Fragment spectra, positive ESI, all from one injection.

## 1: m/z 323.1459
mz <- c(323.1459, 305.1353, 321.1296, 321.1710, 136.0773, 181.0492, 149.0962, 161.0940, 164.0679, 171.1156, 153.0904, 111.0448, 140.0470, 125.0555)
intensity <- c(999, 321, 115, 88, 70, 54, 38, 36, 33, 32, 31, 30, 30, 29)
assignment <- c("C15H24NaO6+ precursor", "C15H22NaO5+", NA, NA, NA, "C9H9O4+", "C10H13O+", "C9H14NaO+", NA, NA, "C9H13O2+", "C6H7O2+", NA, NA)
Call: Tentative composition C15H24NaO6+. Estimated probability 0.79. RT 3.8 min.

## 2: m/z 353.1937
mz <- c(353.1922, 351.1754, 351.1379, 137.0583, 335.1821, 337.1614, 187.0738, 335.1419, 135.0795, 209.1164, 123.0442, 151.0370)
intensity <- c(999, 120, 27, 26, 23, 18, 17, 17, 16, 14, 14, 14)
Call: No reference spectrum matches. Formula: undetermined. Losses from the precursor: H2O to 335.1821. Fragments with one fitting formula: 123.0442 C7H7O2+. RT 3.5 min.

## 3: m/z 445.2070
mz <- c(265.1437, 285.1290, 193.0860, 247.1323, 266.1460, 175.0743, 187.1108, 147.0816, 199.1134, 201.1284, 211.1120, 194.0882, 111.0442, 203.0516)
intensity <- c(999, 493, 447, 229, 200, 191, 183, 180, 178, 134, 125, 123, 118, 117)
assignment <- c("C15H21O4+", NA, "C11H13O3+", "C15H19O3+", NA, "C11H11O2+", "C13H15O+", NA, NA, NA, "C15H15O+", NA, "C6H7O2+", NA)
Call: Tentatively dihydrophaseic acid 4-O-glucoside, CC(C=CC1(O)C2(C)COC1(C)CC(OC1OC(CO)C(O)C(O)C1O)C2)=CC(=O)O or a related isomer (C21H32O10, [M+H]+). Class: Prenol lipids. This scan alone may not settle the call. Estimated probability 0.66. RT 3.5 min.
Possible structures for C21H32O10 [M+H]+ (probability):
- dihydrophaseic acid 4-O-glucoside, CC(C=CC1(O)C2(C)COC1(C)CC(OC1OC(CO)C(O)C(O)C1O)C2)=CC(=O)O, p=0.66
- CC1C2(OC3OC(CO)C(O)C(O)C3O)CC34CC(=O)OC3(CC(O)C4C)C1(C)CO2, p=0.08
- none of these, p=0.26

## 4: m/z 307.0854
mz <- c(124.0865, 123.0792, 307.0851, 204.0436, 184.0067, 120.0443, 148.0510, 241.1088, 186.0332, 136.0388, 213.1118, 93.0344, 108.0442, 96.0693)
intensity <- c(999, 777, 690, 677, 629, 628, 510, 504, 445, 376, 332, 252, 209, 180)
assignment <- c("C6H10N3+ from *Nc1nc(C)cc(C)n1", "C6H9N3+•", "C13H15N4O3S+ precursor", "C6H10N3O3S+", "C7H6NO3S+ from *S(=O)(=O)c1ccc(NC=O)cc1", "C7H6NO+ from *c1ccc(NC=O)cc1", "C7H6N3O+", "C13H13N4O+", "C6H8N3O2S+ from *S(=O)(=O)Nc1nc(C)cc(C)n1", "C7H6NO2+", NA, "C6H5O+", "C6H6NO+", NA)
Call: Likely Cc1cc(C)nc(NS(=O)(=O)c2ccc(NC=O)cc2)n1 (C13H14N4O3S, [M+H]+). Estimated probability 0.72. RT 3.3 min.
Possible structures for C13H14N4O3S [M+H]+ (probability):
- Cc1cc(C)nc(NS(=O)(=O)c2ccc(NC=O)cc2)n1, p=0.72
- none of these, p=0.28

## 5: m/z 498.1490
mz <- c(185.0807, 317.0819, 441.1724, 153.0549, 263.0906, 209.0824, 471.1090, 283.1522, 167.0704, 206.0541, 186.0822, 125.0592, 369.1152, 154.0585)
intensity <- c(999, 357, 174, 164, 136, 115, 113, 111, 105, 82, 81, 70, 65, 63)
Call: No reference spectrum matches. Formula: undetermined. Fragments with one fitting formula: 167.0704 C9H11O3+, 153.0549 C8H9O3+. RT 3.2 min.

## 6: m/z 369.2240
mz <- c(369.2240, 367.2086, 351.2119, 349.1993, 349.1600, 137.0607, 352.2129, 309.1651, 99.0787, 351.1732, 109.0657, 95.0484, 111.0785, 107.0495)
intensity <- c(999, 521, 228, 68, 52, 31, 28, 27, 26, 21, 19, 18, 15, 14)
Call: Likely formula C18H34O6 ([M+Na]+, ion C18H34NaO6+). RT 3.9 min.

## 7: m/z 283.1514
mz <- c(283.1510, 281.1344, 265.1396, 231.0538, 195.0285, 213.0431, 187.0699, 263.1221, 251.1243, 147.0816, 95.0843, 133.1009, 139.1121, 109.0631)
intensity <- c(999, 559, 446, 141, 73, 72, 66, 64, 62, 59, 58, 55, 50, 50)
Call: Tentative composition C13H24NaO5+. RT 3.6 min.

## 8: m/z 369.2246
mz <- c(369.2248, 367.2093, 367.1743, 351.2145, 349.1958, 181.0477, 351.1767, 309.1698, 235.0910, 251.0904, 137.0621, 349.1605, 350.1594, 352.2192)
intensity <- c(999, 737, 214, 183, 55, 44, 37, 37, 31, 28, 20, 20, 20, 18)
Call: Likely formula C18H34O6 ([M+Na]+, ion C18H34NaO6+). RT 3.9 min.

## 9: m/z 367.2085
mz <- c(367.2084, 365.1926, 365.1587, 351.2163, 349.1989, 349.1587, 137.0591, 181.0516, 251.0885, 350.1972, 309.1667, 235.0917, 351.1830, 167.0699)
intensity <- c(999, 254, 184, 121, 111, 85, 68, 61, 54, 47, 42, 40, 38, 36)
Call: Tentative composition C18H32NaO6+. RT 3.9 min.

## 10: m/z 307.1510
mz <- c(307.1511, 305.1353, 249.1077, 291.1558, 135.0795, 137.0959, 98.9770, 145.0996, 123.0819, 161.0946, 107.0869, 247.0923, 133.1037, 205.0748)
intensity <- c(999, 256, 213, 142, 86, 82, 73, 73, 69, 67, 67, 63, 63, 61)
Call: Likely formula C15H24O5 ([M+Na]+, ion C15H24NaO5+). RT 3.9 min.

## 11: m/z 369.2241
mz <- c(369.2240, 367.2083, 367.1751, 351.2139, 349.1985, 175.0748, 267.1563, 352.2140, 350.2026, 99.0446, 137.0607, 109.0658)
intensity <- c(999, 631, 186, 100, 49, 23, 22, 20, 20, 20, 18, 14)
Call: Likely formula C18H34O6 ([M+Na]+, ion C18H34NaO6+). RT 4.0 min.

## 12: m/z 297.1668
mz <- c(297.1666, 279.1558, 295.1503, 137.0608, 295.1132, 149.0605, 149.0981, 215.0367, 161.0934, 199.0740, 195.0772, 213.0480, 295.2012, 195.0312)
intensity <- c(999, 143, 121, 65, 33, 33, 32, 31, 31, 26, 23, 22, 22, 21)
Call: Tentative composition C14H26NaO5+. RT 3.6 min.

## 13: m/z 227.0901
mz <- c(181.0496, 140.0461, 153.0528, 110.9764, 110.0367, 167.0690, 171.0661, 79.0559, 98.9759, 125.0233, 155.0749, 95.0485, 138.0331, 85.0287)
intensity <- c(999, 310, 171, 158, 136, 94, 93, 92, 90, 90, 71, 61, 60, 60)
assignment <- c("C9H9O4+", "C7H8O3+•", NA, NA, "C6H6O2+•", NA, NA, NA, NA, "C6H5O3+", NA, "C6H7O+", NA, "C4H5O2+")
Call: Tentative composition C11H15O5+. This spectrum alone may not be enough to confirm it. Estimated probability 0.64. RT 3.3 min.
Possible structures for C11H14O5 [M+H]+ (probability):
- COc1cc(C(=O)CCO)cc(OC)c1O, p=0.27
- none of these, p=0.73

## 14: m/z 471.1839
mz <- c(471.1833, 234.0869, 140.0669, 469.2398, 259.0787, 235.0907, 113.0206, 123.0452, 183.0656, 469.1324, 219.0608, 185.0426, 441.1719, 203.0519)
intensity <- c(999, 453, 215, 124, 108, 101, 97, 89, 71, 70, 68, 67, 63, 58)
assignment <- c("C20H32NaO11+ precursor", "C11H15NaO4+•", NA, NA, "C9H16NaO7+", NA, "C3H6NaO3+", NA, "C9H11O4+", NA, NA, "C6H10NaO5+", "C19H30NaO10+", "C6H12NaO6+")
Call: Likely formula C20H32O11 ([M+Na]+, ion C20H32NaO11+). This scan alone may not settle the call. Estimated probability 0.87. RT 3.4 min.
Possible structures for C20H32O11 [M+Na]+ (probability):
- COc1cc(OC(CO)COC2OC(CO)C(O)C(O)C2O)c(OC)cc1CCCO, p=0.25
- COc1cc(CCCO)cc(OC)c1OC(CO)COC1OC(CO)C(O)C(O)C1O (in silico), p=0.11
- none of these, p=0.64

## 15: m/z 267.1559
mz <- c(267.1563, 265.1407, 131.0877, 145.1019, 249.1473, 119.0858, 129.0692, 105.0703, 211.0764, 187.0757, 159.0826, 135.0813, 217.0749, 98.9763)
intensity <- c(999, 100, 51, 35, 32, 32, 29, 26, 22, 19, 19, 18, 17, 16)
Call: Tentative composition C13H24NaO4+. This scan alone may not settle the call. RT 3.6 min.

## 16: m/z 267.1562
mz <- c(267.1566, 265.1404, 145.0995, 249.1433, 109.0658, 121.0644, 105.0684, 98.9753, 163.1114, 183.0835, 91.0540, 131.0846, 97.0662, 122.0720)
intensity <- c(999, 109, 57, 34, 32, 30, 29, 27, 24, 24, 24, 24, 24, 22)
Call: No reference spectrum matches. Formula: undetermined. RT 3.7 min.

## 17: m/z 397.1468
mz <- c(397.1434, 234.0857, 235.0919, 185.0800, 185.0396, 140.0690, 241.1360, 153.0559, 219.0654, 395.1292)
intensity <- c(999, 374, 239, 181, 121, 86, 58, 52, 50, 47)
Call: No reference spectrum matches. Formula: undetermined. RT 3.1 min.

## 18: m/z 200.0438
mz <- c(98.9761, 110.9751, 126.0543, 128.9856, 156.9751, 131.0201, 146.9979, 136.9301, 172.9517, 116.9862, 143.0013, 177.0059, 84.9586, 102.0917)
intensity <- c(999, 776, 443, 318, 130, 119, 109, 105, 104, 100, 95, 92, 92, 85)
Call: Probably not a sample metabolite as such: calcium adduct ion, CaC3H14NO6+. Estimated probability 0.64. RT 0.3 min.

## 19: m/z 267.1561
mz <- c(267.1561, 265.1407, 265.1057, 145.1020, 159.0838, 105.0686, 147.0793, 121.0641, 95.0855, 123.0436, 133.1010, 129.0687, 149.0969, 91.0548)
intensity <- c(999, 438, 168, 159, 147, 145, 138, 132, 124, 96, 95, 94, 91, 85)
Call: Tentative composition C13H24NaO4+. This scan alone may not settle the call. RT 3.8 min.

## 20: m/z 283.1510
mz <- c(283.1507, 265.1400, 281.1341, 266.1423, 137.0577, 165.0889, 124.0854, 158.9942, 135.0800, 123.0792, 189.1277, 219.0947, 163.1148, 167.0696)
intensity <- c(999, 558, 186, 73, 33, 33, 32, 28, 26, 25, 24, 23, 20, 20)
assignment <- c("C13H24NaO5+ precursor", "C13H22NaO4+", NA, NA, "C6H10NaO2+", "C8H14NaO2+", NA, NA, "C9H11O+", NA, "C13H17O+", NA, NA, NA)
Call: Tentative composition C13H24NaO5+. Estimated probability 0.71. RT 3.4 min.

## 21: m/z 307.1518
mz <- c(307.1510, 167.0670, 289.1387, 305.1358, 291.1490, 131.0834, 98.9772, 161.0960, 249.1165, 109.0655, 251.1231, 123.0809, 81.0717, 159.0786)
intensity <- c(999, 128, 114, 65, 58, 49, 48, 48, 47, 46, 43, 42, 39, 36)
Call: Tentative composition C15H24NaO5+. RT 3.8 min.

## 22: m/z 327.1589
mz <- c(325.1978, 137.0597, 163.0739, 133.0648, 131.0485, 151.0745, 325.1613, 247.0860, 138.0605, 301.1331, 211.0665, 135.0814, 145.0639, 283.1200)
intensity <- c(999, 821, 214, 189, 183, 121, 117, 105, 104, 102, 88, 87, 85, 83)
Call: Composition C20H23O4+; not identified further. RT 4.0 min.

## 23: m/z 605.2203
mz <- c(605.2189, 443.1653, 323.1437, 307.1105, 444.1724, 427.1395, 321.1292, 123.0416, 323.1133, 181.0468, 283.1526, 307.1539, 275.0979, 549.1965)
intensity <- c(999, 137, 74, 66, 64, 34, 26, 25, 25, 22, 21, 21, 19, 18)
assignment <- c("C28H38NaO13+ precursor", NA, "C24H19O+", "C23H15O+", NA, NA, NA, "C5H8NaO2+", "C16H19O7+", "C7H10NaO4+", "C13H24NaO5+", "C17H23O5+", "C8H19O10+", "C27H33O12+")
Call: Tentative composition C28H38NaO13+. Estimated probability 0.88. RT 3.5 min.
Possible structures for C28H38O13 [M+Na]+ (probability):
- 5,5'-Dimethoxylariciresinol 4-O-glucoside, COc1cc(CC2COC(c3cc(OC)c(OC4OC(CO)C(O)C(O)C4O)c(OC)c3)C2CO)cc(OC)c1O, p=0.24
- Tortoside B (Manglieside E), COc1cc(C2OCC(Cc3cc(OC)c(OC4OC(CO)C(O)C(O)C4O)c(OC)c3)C2CO)cc(OC)c1O, p=0.10
- COc1cc(C2CC(CO)C(Cc3cc(OC)c(OC4OC(CO)C(O)C(O)C4O)c(OC)c3)O2)cc(OC)c1O, p=0.03
- none of these, p=0.63

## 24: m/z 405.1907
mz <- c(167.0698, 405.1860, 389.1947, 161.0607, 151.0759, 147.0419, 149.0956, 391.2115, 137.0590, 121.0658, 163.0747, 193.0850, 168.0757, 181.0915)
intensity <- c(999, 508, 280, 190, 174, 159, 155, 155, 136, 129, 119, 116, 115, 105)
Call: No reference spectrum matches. Formula: undetermined. Fragments with one fitting formula: 151.0759 C9H11O2+. RT 4.1 min.

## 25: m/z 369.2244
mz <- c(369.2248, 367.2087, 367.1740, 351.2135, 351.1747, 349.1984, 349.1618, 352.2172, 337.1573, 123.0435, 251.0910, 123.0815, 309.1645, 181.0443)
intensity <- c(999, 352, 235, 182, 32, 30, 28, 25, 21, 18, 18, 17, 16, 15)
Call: Likely formula C18H34O6 ([M+Na]+, ion C18H34NaO6+). RT 3.8 min.

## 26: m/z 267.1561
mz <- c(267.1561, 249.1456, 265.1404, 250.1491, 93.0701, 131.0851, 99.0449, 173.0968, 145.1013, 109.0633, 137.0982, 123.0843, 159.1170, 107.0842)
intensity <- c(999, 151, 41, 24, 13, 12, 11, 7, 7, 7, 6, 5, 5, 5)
assignment <- c("C13H24NaO4+ precursor", "C13H22NaO3+", NA, NA, "C7H9+", "C10H11+", "C5H7O2+", NA, "C11H13+", "C5H10NaO+", NA, NA, NA, NA)
Call: Tentatively Brassylic acid, O=C(O)CCCCCCCCCCCC(=O)O or a related isomer (C13H24O4, [M+Na]+). Estimated probability 0.53. RT 3.9 min.
Possible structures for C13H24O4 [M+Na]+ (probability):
- Brassylic acid, O=C(O)CCCCCCCCCCCC(=O)O, p=0.39
- 7-Megastigmene-3,5,6,9-tetraol, CC(O)C=CC1(O)C(C)(C)CC(O)CC1(C)O, p=0.03
- none of these, p=0.58

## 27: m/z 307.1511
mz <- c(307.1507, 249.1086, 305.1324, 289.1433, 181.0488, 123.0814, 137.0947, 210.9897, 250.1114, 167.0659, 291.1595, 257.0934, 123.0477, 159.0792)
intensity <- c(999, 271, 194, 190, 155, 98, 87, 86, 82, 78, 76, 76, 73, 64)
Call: Tentative composition C15H24NaO5+. RT 3.9 min.

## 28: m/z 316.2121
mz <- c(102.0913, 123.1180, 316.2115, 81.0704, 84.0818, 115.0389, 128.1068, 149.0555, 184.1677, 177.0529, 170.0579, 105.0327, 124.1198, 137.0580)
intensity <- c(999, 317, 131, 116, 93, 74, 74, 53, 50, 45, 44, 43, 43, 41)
assignment <- c("C5H12NO+", NA, "C16H30NO5+ precursor", "C6H9+", NA, "C5H7O3+", "C7H14NO+", NA, NA, NA, NA, "C7H5O+", NA, NA)
Call: Tentative composition C16H30NO5+. This spectrum alone may not be enough to confirm it. Estimated probability 0.53. RT 3.0 min.

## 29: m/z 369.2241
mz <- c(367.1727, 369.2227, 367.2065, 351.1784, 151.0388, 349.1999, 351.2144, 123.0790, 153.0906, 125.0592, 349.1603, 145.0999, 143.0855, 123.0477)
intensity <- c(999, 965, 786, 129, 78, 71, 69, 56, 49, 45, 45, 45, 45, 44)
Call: Tentative composition C18H34NaO6+. This scan alone may not settle the call. RT 3.8 min.

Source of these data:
Species: Homo sapiens
Mass spectrometer: maXis
Study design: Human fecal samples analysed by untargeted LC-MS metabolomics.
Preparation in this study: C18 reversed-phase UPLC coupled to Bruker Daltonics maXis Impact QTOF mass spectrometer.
Material: feces
Method: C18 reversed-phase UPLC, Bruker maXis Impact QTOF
Study: ONR - Human- QTOF
Repository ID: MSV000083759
